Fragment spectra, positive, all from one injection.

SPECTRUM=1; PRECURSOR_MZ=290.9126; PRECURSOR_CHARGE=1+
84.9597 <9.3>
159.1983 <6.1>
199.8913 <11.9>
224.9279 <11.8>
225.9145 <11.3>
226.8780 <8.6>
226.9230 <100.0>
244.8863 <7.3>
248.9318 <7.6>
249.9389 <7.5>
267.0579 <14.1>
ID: Reads as inorganic or metal-containing ion. (p = 0.65). Elutes at 6.3 min.

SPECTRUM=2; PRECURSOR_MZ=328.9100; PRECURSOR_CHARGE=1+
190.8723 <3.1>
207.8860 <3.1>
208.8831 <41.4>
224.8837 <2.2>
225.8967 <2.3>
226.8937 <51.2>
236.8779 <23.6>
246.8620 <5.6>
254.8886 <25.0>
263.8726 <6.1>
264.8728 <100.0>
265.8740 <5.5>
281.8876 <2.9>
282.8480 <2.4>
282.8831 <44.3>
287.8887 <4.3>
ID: Reads as inorganic or metal-containing ion. (p = 0.80). Elutes at 6.0 min.

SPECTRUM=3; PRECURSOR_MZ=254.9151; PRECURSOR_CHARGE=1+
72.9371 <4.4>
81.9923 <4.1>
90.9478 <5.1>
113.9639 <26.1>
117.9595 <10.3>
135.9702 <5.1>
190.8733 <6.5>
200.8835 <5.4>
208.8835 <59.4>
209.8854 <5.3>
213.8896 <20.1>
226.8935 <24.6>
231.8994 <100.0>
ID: Reads as inorganic or metal-containing ion. (p = 0.80). Elutes at 6.0 min.

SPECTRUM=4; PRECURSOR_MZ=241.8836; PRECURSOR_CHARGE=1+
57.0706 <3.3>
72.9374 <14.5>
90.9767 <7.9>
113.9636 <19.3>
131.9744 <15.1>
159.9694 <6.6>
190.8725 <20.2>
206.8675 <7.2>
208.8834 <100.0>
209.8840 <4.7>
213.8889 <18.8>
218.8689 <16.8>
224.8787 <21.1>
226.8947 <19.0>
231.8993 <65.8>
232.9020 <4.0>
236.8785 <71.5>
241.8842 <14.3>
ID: Reads as inorganic or metal-containing ion. (p = 0.80). Elutes at 6.0 min.

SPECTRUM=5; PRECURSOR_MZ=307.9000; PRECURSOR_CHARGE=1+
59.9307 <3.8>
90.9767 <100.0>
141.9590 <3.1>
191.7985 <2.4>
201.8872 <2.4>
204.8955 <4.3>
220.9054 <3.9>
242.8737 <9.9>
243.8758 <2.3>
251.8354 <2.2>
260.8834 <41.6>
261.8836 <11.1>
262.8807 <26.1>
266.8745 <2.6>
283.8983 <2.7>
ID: Reads as inorganic or metal-containing ion. (p = 0.80). Elutes at 6.0 min.

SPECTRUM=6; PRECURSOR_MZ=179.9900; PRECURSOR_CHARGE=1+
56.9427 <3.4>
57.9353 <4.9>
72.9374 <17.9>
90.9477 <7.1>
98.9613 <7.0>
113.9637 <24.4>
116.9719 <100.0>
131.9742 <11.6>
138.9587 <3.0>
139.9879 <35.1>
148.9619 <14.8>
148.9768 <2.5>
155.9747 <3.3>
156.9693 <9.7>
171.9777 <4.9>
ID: Reads as inorganic or metal-containing ion. (p = 0.80). Elutes at 6.0 min.

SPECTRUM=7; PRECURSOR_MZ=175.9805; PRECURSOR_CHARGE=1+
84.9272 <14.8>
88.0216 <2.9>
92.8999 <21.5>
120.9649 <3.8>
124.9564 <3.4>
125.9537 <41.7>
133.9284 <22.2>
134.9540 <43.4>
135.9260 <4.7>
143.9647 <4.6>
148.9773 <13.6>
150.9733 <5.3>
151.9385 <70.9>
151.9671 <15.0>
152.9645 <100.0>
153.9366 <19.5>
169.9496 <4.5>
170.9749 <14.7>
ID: Reads as inorganic or metal-containing ion. (p = 0.80). Elutes at 6.1 min.

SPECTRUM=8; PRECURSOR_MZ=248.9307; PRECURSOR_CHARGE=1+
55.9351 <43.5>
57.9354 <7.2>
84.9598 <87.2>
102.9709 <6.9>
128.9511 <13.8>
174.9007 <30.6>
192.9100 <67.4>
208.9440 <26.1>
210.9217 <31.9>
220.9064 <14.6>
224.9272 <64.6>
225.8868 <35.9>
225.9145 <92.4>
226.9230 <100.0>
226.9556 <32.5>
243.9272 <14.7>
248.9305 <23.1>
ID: Reads as inorganic or metal-containing ion. (p = 0.80). Elutes at 6.4 min.

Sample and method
Mass spectrometer: Q Exactive
Run type: blank
Project: ONR Primary - Rat - fecal
Keywords: ONR, Stool, metabolomics, sleep, GNPS
